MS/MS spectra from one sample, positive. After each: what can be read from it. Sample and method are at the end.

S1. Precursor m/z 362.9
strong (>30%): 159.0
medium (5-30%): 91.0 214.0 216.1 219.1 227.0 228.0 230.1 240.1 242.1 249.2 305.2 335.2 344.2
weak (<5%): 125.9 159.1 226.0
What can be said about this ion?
Likely inorganic or metal-containing ion. This scan alone may not settle the call. Confidence 0.78. Retention 12.8 min.

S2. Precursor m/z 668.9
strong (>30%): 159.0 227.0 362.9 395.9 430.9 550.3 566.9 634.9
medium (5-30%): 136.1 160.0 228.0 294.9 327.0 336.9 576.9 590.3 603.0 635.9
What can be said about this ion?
Likely inorganic or metal-containing ion. Confidence 0.65. Retention 12.9 min.

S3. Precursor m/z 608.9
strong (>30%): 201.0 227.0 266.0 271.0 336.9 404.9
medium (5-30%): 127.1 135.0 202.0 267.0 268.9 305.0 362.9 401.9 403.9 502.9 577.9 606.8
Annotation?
Likely inorganic or metal-containing ion. Confidence 0.65. Retention 13.0 min.

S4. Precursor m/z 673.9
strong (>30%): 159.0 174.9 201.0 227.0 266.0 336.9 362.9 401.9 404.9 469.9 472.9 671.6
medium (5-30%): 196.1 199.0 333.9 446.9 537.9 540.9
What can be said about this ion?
Likely inorganic or metal-containing ion. Confidence 0.65. Retention 13.0 min.

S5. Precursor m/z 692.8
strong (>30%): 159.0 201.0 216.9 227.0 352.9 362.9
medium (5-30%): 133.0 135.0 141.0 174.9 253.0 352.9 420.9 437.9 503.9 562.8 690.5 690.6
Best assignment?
Likely inorganic or metal-containing ion. Confidence 0.65. Retention 13.0 min.

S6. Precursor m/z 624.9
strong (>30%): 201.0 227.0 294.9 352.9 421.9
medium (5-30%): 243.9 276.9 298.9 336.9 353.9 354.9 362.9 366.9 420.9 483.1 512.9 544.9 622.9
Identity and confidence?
Likely inorganic or metal-containing ion. Confidence 0.65. Retention 13.0 min.

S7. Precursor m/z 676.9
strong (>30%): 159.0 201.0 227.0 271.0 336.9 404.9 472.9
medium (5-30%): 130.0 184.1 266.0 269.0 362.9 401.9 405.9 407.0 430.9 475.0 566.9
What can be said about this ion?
Likely inorganic or metal-containing ion. Confidence 0.65. Retention 13.0 min.

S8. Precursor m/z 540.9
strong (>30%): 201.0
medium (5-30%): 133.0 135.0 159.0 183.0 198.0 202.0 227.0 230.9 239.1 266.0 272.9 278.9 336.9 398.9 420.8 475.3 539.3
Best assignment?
Likely inorganic or metal-containing ion. Confidence 0.65. Retention 13.1 min.

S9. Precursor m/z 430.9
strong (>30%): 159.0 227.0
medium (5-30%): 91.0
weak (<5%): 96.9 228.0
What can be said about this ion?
Likely inorganic or metal-containing ion. Confidence 0.80. Retention 13.2 min.

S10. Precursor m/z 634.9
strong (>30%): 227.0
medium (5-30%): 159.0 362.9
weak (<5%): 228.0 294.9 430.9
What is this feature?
Likely inorganic or metal-containing ion. Confidence 0.80. Retention 13.2 min.

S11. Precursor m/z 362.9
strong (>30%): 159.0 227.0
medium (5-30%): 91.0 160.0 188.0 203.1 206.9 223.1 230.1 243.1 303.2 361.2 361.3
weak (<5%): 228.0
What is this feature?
Likely inorganic or metal-containing ion. Confidence 0.80. Retention 13.2 min.

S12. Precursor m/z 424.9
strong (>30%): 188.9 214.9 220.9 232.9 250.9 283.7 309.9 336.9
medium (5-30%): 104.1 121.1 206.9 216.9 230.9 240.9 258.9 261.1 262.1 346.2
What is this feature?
Likely inorganic or metal-containing ion. Confidence 0.65. Retention 13.2 min.

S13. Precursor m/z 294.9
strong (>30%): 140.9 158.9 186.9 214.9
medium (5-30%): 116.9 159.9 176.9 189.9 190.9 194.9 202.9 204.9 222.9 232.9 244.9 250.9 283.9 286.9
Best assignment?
Likely inorganic or metal-containing ion. Confidence 0.65. Retention 13.2 min.

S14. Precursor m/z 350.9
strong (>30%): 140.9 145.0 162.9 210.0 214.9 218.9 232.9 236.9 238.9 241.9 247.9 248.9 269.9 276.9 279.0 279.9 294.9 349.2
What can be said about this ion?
Likely inorganic or metal-containing ion. Confidence 0.65. Retention 13.3 min.

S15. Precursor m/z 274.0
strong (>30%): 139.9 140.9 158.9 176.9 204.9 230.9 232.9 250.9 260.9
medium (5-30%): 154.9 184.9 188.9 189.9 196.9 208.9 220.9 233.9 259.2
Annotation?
Likely inorganic or metal-containing ion. Confidence 0.65. Retention 13.3 min.

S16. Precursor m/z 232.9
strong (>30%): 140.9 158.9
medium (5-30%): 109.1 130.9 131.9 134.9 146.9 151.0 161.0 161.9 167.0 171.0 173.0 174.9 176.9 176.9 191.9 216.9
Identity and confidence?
Likely inorganic or metal-containing ion. Confidence 0.65. Retention 13.3 min.

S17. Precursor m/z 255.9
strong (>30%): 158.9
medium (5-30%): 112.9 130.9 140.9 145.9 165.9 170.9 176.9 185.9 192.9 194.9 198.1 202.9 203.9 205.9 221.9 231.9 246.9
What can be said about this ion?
Likely inorganic or metal-containing ion. Confidence 0.65. Retention 13.3 min.

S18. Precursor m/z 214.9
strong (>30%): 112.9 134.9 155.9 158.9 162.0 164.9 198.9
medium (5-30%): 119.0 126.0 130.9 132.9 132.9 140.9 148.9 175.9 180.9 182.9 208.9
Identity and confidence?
Likely inorganic or metal-containing ion. Confidence 0.65. Retention 13.3 min.

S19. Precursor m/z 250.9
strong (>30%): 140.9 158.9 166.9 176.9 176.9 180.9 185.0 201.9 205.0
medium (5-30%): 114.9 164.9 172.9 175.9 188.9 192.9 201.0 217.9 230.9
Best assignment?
Likely inorganic or metal-containing ion. Confidence 0.65. Retention 13.3 min.

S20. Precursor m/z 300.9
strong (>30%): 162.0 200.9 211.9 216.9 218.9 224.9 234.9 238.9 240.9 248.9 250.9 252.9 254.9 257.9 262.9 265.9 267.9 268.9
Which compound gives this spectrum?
Likely inorganic or metal-containing ion. Confidence 0.65. Retention 13.4 min.

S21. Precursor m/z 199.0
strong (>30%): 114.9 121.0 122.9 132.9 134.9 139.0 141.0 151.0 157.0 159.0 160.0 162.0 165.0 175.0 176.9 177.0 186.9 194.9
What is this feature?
Likely inorganic or metal-containing ion. Confidence 0.65. Retention 13.4 min.

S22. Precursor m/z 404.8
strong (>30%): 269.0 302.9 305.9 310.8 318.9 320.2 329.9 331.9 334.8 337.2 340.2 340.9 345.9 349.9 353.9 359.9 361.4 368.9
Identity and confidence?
Likely inorganic or metal-containing ion. Confidence 0.65. Retention 13.4 min.

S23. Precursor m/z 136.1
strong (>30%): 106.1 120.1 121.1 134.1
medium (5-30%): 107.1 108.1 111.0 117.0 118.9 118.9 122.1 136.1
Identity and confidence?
The ion is C9H14N+. Retention 13.4 min.

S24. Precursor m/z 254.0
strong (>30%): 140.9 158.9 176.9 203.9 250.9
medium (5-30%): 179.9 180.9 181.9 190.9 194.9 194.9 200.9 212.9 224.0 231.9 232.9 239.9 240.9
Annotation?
Likely inorganic or metal-containing ion. Confidence 0.65. Retention 13.4 min.

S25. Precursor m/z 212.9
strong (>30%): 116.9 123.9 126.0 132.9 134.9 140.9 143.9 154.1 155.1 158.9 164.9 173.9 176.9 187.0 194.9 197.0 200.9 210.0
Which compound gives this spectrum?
Likely inorganic or metal-containing ion. Confidence 0.65. Retention 13.4 min.

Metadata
Organism or sample type: Homo sapiens
MS platform: maXis
Study design: Longitudinal sputum samples from a single cystic fibrosis patient over about four years, covering four pulmonary exacerbation events. The study asks whether lipids and other metabolites track exacerbation, treatment and stable states in this individual.
Extract: ethyl acetate then methanol
Clinical group: cystic fibrosis
Method: maXis qTOF, positive mode
Material: sputum
Dataset: 4y longitudinal
Tags: cystic fibrosis, sputum
MassIVE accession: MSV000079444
